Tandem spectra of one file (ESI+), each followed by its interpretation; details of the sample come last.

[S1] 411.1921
72.081=6[C4H10N+] 81.070=5[C6H9+] 89.107=4[C4H13N2+] 95.086=5[C7H11+] 125.096=4[C8H13O+] 145.029=19[C9H5O2+] 147.044=37[C9H7O2+ coumaroyl acylium] 177.055=100[C10H9O3+ feruloyl acylium] 178.058=10 189.113=6[C9H17O4+]
210.113=5[C11H16NO3+] 218.118=5[C13H16NO2+ (*CCCCNC(=O)C=Cc1ccc(O)cc1)] 235.145=29[C13H19N2O2+ (*NCCCCNC(=O)C=Cc1ccc(O)cc1)] 236.148=4 265.155=20[C14H21N2O3+] 277.216=10 279.232=7 411.193=4[C23H27N2O5+ precursor]
Call: Likely COc1cc(C=CC(=O)NCCCCNC(=O)C=Cc2ccc(O)cc2)ccc1O (C23H26N2O5, [M+H]+). tR 191 s.
Possible structures for C23H26N2O5 [M+H]+ (probability): COc1cc(C=CC(=O)NCCCCNC(=O)C=Cc2ccc(O)cc2)ccc1O, p=0.71; Coumaroyl feruloylputrescine, COc1cc(C=CC(=O)N(CCCCN)C(=O)C=Cc2ccc(O)cc2)ccc1O, p=0.04; not listed, p=0.25

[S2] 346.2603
60.045=100[C2H6NO+] 81.070=10[C6H9+] 93.070=7[C7H9+] 95.086=9[C7H11+] 99.081=10[C6H11O+] 107.086=8[C8H11+] 109.101=7[C8H13+] 123.081=15[C8H11O+] 139.112=8[C9H15O+] 142.123=8[C8H16NO+]
149.096=10[C10H13O+] 160.133=8[C8H18NO2+] 173.117=13[C9H17O3+] 211.133=9 275.201=19[C18H27O2+ loss of H9NO3] 291.196=21 293.211=13[C18H29O3+ loss of 2 H2O + NH3] 346.260=17[C18H36NO5+ precursor]
Call: Ion formula probably C18H36NO5+. tR 191 s.

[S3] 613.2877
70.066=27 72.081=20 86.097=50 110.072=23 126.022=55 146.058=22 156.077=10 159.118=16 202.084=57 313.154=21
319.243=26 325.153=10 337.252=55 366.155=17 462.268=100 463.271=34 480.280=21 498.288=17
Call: Low-mass fragments fit 159.118 C12H15+, 86.097 C5H12N+, 72.081 C4H10N+, 70.066 C4H8N+. Possible markers: 70.066 (proline immonium). No formula scored well. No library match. tR 191 s.

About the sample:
Organism: Mus musculus
Mass spectrometer: Q Exactive
Method: C18 UHPLC, Q Exactive, positive mode
Material: feces
Strain: C57BL/6N
Data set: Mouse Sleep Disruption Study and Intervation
Keywords: Sleep Disruption
